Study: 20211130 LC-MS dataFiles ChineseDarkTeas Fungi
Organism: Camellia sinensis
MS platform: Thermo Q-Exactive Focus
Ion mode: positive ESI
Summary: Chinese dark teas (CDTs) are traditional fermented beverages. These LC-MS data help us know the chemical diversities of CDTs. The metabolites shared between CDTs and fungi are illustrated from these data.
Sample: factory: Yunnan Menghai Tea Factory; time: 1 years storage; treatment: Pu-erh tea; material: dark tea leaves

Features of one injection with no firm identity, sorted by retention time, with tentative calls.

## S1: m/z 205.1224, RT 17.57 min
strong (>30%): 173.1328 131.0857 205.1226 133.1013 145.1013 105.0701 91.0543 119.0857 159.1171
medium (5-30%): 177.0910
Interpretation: Ion formula C13H17O2+; adduct and structure open. Confidence 1.00.
Peak assignments: 205.1226 C13H17O2+ precursor | 177.0910 C11H13O2+ (C2H4 lost) | 159.1171 C12H15+ (CH2O2 lost) | 145.1013 C11H13+ (C2H4O2 lost) | 133.1013 C10H13+ (C3H4O2 lost) | 131.0857 C10H11+ (C3H6O2 lost) | 119.0857 C9H11+ (C4H6O2 lost) | 105.0701 C8H9+ | 91.0543 C7H7+

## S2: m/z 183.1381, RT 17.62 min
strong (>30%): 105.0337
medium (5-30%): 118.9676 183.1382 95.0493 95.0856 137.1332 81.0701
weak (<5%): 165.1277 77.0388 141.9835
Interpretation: Tentative composition C11H19O2+. Some main peaks are unassigned, so the spectrum may be mixed.

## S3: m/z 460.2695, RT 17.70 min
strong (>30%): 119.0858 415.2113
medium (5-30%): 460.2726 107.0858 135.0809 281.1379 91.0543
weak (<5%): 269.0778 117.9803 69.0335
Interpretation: Precursor loses C2H7N to 415.2113. Ranked ion formulas (unconfirmed): C26H38NO6+ 0.87. If C26H38NO6+: fragments: 415.2113 C24H31O6+, 281.1379 C15H21O5+, 135.0809 C9H11O+, 119.0858 C9H11+, 107.0858 C8H11+, 91.0543 C7H7+. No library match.

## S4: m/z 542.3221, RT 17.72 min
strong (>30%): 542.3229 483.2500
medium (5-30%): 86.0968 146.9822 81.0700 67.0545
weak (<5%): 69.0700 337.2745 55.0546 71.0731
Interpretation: Likely the lipid LPC 18:2 (C26H50NO7P, [M+Na]+). Confidence 0.82.
Peak assignments: 542.3229 C26H50NNaO7P+ precursor | 483.2500 C23H41NaO7P+ (C3H9N lost) | 337.2745 C21H37O3+ | 146.9822 C2H5NaO4P+ | 86.0968 C5H12N+ | 81.0700 C6H9+ | 69.0700 C5H9+ | 67.0545 C5H7+ | 55.0546 C4H7+

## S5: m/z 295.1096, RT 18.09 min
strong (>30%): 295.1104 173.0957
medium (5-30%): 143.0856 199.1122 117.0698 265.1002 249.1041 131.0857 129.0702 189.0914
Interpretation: Tentative composition C16H20ClO3+. Confidence 0.71.
Peak assignments: 295.1104 C16H20ClO3+ precursor | 265.1002 C15H18ClO2+ (CH2O lost) | 249.1041 C15H18ClO+ (CH2O2 lost) | 199.1122 C14H15O+ (C2H5ClO2 lost) | 189.0914 C12H13O2+ | 173.0957 C12H13O+ | 143.0856 C11H11+ | 131.0857 C10H11+ | 129.0702 C10H9+ | 117.0698 C9H9+

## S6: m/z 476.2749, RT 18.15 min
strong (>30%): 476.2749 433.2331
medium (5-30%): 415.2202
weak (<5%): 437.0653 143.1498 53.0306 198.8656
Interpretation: Likely the lipid LPE 16:0 (C21H44NO7P, [M+Na]+). Confidence 0.81.
Peak assignments: 476.2749 C21H44NNaO7P+ precursor | 433.2331 C19H39NaO7P+ (C2H5N lost)

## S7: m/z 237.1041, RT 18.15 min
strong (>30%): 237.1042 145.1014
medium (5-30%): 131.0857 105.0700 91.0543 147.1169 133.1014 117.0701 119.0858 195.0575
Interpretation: Precursor loses C3H6 to 195.0575. Ranked ion formulas (unconfirmed): C14H18ClO+ 0.73. If C14H18ClO+: main product ions: 195.0575 C11H12ClO+, 147.1169 C11H15+, 145.1014 C11H13+, 133.1014 C10H13+, 131.0857 C10H11+, 119.0858 C9H11+, 117.0701 C9H9+, 105.0700 C8H9+, 91.0543 C7H7+. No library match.

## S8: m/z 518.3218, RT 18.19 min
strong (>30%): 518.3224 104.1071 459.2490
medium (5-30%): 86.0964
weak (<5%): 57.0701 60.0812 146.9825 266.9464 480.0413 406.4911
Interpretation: Likely the lipid LPC 16:0 (C24H50NO7P, [M+Na]+). Confidence 0.71.
Peak assignments: 518.3224 C24H50NNaO7P+ precursor | 459.2490 C21H41NaO7P+ (C3H9N lost) | 104.1071 C5H14NO+ | 86.0964 C5H12N+ | 60.0812 C3H10N+ | 57.0701 C4H9+

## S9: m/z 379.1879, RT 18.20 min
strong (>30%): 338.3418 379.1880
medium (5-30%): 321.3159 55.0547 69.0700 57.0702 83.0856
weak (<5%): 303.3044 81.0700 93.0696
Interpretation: Tentative composition C22H28NaO4+. Another ion of the same compound would help confirm this.

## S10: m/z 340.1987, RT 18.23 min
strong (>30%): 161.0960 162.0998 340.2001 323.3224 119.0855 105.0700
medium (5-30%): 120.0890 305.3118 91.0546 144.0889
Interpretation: Low-mass fragments fit 161.0960 C11H13O+, 119.0855 C9H11+, 105.0700 C8H9+, 91.0546 C7H7+. Commonly read as 91.0546 (benzyl or tropylium), though other structures fit. No formula scored well. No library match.

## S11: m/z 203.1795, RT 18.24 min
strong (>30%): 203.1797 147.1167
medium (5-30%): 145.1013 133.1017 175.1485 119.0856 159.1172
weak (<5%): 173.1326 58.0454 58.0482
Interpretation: Tentatively 2,6-di-tert-butyl-4-methylphenol, Cc1cc(C(C)(C)C)c(O)c(C(C)(C)C)c1 (C15H24O, [M+H-H2O]+). Confidence 0.55.
Ranked candidates for C15H24O [M+H-H2O]+: 55% 2,6-di-tert-butyl-4-methylphenol, Cc1cc(C(C)(C)C)c(O)c(C(C)(C)C)c1 | 45% other
Peak assignments: 203.1797 C15H23+ precursor | 175.1485 C13H19+ (C2H4 lost) | 173.1326 C13H17+ (C2H6 lost) | 159.1172 C12H15+ (C3H8 lost) | 147.1167 C11H15+ (C4H8 lost) | 145.1013 C11H13+ (C4H10 lost) | 133.1017 C10H13+ (C5H10 lost) | 119.0856 C9H11+ (C6H12 lost)

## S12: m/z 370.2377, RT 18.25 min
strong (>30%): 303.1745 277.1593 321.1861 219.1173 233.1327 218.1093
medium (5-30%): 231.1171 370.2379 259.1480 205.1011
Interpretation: Likely formula C23H28O3 ([M+NH4]+, ion C23H32NO3+). Confidence 0.84.
Peak assignments: 370.2379 C23H32NO3+ precursor | 321.1861 C22H25O2+ (CH7NO lost) | 303.1745 C22H23O+ (CH9NO2 lost) | 277.1593 C20H21O+ (C3H11NO2 lost) | 259.1480 C20H19+

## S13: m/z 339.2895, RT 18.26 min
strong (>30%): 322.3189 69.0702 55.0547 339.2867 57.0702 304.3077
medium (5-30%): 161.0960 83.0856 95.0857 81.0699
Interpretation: Ion formula C21H39O3+; adduct and structure open. Confidence 0.96.
Peak assignments: 339.2867 C21H39O3+ precursor | 161.0960 C11H13O+ | 95.0857 C7H11+ | 83.0856 C6H11+ | 81.0699 C6H9+ | 69.0702 C5H9+ | 57.0702 C4H9+ | 55.0547 C4H7+

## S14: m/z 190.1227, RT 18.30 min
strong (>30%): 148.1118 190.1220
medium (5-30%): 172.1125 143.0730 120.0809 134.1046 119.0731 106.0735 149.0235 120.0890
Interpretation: Likely formula C12H15NO ([M+H]+, ion C12H16NO+). Confidence 0.88.
Peak assignments: 190.1220 C12H16NO+ precursor | 172.1125 C12H14N+ (H2O lost) | 148.1118 C10H14N+ (C2H2O lost) | 143.0730 C10H9N+• | 120.0809 C8H10N+ (C4H6O lost) | 119.0731 C8H9N+•

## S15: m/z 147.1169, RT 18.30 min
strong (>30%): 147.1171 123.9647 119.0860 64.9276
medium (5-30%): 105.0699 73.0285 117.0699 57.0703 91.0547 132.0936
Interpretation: Ion formula C11H15+; adduct and structure open.

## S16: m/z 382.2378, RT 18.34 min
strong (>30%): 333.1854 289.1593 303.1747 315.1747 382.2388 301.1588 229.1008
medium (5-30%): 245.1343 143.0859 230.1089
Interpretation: Tentative composition C24H32NO3+. Confidence 0.65.
Peak assignments: 382.2388 C24H32NO3+ precursor | 333.1854 C23H25O2+ (CH7NO lost) | 315.1747 C23H23O+ (CH9NO2 lost) | 303.1747 C22H23O+ (C2H9NO2 lost) | 301.1588 C22H21O+ (C2H11NO2 lost) | 289.1593 C21H21O+ (C3H11NO2 lost) | 143.0859 C11H11+

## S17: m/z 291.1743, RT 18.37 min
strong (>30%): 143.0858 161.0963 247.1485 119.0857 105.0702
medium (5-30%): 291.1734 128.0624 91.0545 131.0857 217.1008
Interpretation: Tentative composition C21H23O+. Confidence 0.85.
Peak assignments: 291.1734 C21H23O+ precursor | 247.1485 C19H19+ (C2H4O lost) | 217.1008 C17H13+ (C4H10O lost) | 161.0963 C11H13O+ | 143.0858 C11H11+ | 131.0857 C10H11+ | 128.0624 C10H8+• | 119.0857 C9H11+ | 105.0702 C8H9+ | 91.0545 C7H7+

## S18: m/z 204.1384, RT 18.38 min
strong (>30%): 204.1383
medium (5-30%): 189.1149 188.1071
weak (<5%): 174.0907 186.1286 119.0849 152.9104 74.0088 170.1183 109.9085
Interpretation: Likely formula C13H17NO ([M+H]+, ion C13H18NO+). This scan alone may not settle the call. Confidence 0.83.
Peak assignments: 204.1383 C13H18NO+ precursor | 189.1149 C12H15NO+• | 188.1071 C12H14NO+ (CH4 lost) | 186.1286 C13H16N+ (H2O lost) | 174.0907 C11H12NO+ (C2H6 lost) | 119.0849 C9H11+ (C4H7NO lost)

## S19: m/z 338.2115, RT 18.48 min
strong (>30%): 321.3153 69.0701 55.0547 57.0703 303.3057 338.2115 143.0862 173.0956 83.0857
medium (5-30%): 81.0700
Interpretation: Low-mass fragments fit 143.0862 C11H11+, 83.0857 C6H11+, 81.0700 C6H9+, 69.0701 C5H9+, 57.0703 C4H9+, 55.0547 C4H7+. No formula scored well. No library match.

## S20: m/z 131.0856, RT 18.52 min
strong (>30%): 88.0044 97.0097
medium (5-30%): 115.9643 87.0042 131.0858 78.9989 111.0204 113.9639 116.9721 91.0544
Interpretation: Tentative composition C10H11+. Some main peaks are unassigned, so the spectrum may be mixed.

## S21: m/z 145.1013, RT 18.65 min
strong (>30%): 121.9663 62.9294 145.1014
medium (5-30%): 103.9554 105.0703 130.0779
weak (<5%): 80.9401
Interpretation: Tentative composition C11H13+. Possibly formed in the source. Some main peaks are unassigned, so the spectrum may be mixed.

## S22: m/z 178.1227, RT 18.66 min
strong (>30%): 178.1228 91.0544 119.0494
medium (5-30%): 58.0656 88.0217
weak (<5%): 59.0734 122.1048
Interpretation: Tentatively trimethyl(phenacyl)azanium, C[N+](C)(C)CC(=O)c1ccccc1 (C11H16NO, [M]+). Confidence 0.51.
Ranked candidates for C11H16NO [M]+: 51% trimethyl(phenacyl)azanium, C[N+](C)(C)CC(=O)c1ccccc1 | 49% other
Peak assignments: 178.1228 C11H16NO+ precursor | 119.0494 C8H7O+ (C3H9N lost) | 91.0544 C7H7+ (C4H9NO lost) | 58.0656 C3H8N+

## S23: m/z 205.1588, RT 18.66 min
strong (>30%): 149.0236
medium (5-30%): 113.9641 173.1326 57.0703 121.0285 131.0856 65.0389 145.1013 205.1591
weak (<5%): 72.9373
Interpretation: Ion formula C14H21O+; adduct and structure open. This scan alone may not settle the call. Some main peaks are unassigned, so the spectrum may be mixed.

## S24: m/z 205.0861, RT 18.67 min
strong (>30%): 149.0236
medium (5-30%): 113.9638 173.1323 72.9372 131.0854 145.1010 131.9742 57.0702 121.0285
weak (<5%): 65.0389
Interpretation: Likely Monobutyl phthalate, CCCCOC(=O)c1ccccc1C(=O)O (C12H14O4, [M+H-H2O]+). Likely class: Benzene and substituted derivatives. Confidence 0.71.
Ranked candidates for C12H14O4 [M+H-H2O]+: 71% Monobutyl phthalate, CCCCOC(=O)c1ccccc1C(=O)O | 29% other
Peak assignments: 149.0236 C8H5O3+ (*C(=O)c1ccccc1C(=O)O) | 131.0854 C10H11+ (C2H2O3 lost) | 121.0285 C7H5O2+ (*c1ccccc1C(=O)O) | 57.0702 C4H9+ (*CCCC)

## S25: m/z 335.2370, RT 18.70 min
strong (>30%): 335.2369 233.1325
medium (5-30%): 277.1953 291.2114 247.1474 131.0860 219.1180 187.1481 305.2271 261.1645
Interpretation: Tentative composition C24H31O+. This scan alone may not settle the call. Confidence 0.78.
Peak assignments: 335.2369 C24H31O+ precursor | 305.2271 C23H29+ (CH2O lost) | 291.2114 C22H27+ (C2H4O lost) | 277.1953 C21H25+ (C3H6O lost) | 261.1645 C20H21+ (C4H10O lost) | 233.1325 C18H17+ | 219.1180 C17H15+ | 187.1481 C14H19+ | 131.0860 C10H11+

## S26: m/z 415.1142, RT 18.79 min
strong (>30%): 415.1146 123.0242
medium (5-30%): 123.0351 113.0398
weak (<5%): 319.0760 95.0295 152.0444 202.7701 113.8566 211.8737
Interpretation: Likely formula C26H16F2O3 ([M+H]+, ion C26H17F2O3+). Confidence 0.80.
Ranked candidates for C26H16F2O3 [M+H]+: 49% O=C(c1ccc(F)cc1)c1ccc(Oc2ccc(C(=O)c3ccc(F)cc3)cc2)cc1 | 5% O=C(c1ccc(Oc2ccc(C(=O)c3cccc(F)c3)cc2)cc1)c1cccc(F)c1 | 46% other
Peak assignments: 415.1146 C26H17F2O3+ precursor | 123.0242 C7H4FO+ | 113.0398 C6H6FO+

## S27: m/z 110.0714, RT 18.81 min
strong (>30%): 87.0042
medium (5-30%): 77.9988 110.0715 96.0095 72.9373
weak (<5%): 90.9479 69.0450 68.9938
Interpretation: Tentative composition C5H8N3+. This scan alone may not settle the call. Some main peaks are unassigned, so the spectrum may be mixed.

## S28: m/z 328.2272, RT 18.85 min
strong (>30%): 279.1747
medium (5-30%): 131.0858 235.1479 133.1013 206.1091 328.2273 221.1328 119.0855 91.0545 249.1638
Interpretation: Likely formula C21H26O2 ([M+NH4]+, ion C21H30NO2+). Confidence 0.81.
Peak assignments: 328.2273 C21H30NO2+ precursor | 279.1747 C20H23O+ (CH7NO lost) | 249.1638 C19H21+ (C2H9NO2 lost) | 235.1479 C18H19+ (C3H11NO2 lost) | 133.1013 C10H13+ | 131.0858 C10H11+ | 119.0855 C9H11+ | 91.0545 C7H7+

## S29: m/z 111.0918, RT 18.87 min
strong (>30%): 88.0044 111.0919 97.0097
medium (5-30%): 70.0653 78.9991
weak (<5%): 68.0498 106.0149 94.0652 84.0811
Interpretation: Tentative composition C6H11N2+. The call may need more than this one scan. Some main peaks are unassigned, so the spectrum may be mixed.

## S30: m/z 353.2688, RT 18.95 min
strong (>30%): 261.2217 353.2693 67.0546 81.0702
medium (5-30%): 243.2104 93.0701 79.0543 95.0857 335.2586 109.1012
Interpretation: Likely the lipid MG 18:3 (C21H36O4, [M+H]+). Confidence 0.90.
Peak assignments: 353.2693 C21H37O4+ precursor | 335.2586 C21H35O3+ (H2O lost) | 261.2217 C18H29O+ (C3H8O3 lost) | 243.2104 C18H27+ | 109.1012 C8H13+ | 95.0857 C7H11+ | 93.0701 C7H9+ | 81.0702 C6H9+ | 79.0543 C6H7+ | 67.0546 C5H7+
